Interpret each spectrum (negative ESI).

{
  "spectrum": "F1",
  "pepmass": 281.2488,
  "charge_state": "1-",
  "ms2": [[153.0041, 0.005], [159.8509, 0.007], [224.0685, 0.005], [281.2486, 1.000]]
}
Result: Tentative composition C18H33O2-. Possibly formed in the source. Retention 8.6 min. Collision energy 40.

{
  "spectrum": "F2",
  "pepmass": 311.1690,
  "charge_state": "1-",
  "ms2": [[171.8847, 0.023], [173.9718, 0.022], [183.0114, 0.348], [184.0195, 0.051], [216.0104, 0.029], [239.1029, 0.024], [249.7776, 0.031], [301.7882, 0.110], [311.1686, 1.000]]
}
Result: C17H27O3S-; most likely C17H28O3S as [M-H]-. No structure assigned. A better scan would help confirm this. Retention 8.6 min. Collision energy 40.
Structure candidates for C17H28O3S [M-H]-, most likely first: 0.22 C11-LAS, CCCCCCC(CCCC)c1ccc(S(=O)(=O)O)cc1; 0.14 4-undecan-3-ylbenzenesulfonic acid, CCCCCCCCC(CC)c1ccc(S(=O)(=O)O)cc1; 0.03 4-undecylbenzenesulfonic acid, CCCCCCCCCCCc1ccc(S(=O)(=O)O)cc1; 0.61 not listed

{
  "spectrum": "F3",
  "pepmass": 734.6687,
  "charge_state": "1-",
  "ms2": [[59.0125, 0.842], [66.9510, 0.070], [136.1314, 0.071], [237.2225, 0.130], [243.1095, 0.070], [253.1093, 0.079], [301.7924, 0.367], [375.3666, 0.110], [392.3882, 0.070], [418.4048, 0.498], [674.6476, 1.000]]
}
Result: The ion is C46H88NO5-. Retention 8.6 min. Collision energy 40.

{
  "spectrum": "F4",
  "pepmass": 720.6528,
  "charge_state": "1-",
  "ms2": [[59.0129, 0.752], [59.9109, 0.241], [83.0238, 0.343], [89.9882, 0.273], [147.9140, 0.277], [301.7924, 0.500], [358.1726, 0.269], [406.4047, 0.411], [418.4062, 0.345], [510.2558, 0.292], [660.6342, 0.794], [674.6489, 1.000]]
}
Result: Tentative composition C45H86NO5-. A better scan would help confirm this. Retention 8.6 min. Collision energy 40.

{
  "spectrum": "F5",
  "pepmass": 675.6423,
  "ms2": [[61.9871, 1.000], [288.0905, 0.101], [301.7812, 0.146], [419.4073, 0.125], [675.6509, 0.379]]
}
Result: Reads as inorganic or metal-containing ion. Retention 8.6 min. Collision energy 40.

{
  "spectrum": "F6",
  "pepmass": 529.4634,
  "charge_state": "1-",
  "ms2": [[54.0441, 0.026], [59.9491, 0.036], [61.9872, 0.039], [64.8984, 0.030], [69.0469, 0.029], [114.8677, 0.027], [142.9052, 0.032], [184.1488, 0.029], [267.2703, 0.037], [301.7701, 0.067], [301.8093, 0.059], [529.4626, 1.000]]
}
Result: Tentative composition C35H61O3-. Retention 8.6 min. Collision energy 40.

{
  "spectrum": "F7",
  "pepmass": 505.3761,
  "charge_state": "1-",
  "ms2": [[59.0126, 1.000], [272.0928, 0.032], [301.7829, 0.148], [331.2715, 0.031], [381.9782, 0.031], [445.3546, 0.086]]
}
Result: Tentative formulas, best first: C28H49N4O4- 0.29. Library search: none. Retention 8.6 min. Collision energy 40.

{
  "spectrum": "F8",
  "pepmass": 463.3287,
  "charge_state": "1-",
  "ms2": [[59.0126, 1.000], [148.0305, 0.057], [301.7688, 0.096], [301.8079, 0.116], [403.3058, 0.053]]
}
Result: Tentative composition C24H47O8-. A better scan would help confirm this. Retention 8.6 min. Collision energy 40.

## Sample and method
Organism or sample type: Homo sapiens
Acquired on: Thermo Q Exactive HF hybrid Orbitrap
Preparation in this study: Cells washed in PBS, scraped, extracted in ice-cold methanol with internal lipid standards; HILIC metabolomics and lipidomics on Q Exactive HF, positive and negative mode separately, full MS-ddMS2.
Sample: time: 4 days; treatment: mock infection (DMEM only); material: A549 cells; strain: A549
Data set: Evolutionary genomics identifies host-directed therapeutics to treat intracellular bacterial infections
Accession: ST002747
